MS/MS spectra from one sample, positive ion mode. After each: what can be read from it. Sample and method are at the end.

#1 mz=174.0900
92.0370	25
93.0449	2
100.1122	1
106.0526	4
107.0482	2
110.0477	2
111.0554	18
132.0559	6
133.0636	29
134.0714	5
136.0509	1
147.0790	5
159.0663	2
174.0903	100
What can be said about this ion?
Neutral losses: HCN to 147.0790. Fragments with one fitting formula: 159.0663 C8H7N4+, 134.0714 C7H8N3+, 132.0559 C7H6N3+, 100.1122 C6H14N+. Retention time: 11.6 min.

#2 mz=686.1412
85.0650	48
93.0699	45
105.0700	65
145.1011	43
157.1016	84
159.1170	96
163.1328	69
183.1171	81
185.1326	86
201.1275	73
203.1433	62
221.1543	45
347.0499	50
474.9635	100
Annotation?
Fragments with one fitting formula: 163.1328 C8H19O3+, 159.1170 C12H15+, 157.1016 C12H13+, 145.1011 C11H13+, 105.0700 C8H9+, 93.0699 C7H9+, 85.0650 C5H9O+. Retention time: 11.5 min.

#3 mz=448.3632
81.0700	10	C6H9+
85.0649	100	C5H9O+
93.0699	11	C7H9+
107.0856	16	C8H11+
109.1014	15	C8H13+
121.1012	11	C9H13+
125.0960	14	C8H13O+
149.0962	24	C10H13O+
153.0908	20	C9H13O2+
166.1226	33	C10H16NO+
167.1064	13	C10H15O2+
199.1329	46	C11H19O3+
213.1482	14	C12H21O3+
239.1637	9	C14H23O3+
Which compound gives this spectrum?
Best ion formula, uncertain: C24H50NO6+. (p = 0.88). Retention time: 11.5 min.

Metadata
Source given for the study: environmental samples
Instrument: Q Exactive
Study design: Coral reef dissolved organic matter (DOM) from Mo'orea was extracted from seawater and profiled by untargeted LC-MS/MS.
Setting: coral reef, Mo'orea
Material: seawater DOM (PPL extract)
Method: Q Exactive LC-MS/MS, PPL extract
Project: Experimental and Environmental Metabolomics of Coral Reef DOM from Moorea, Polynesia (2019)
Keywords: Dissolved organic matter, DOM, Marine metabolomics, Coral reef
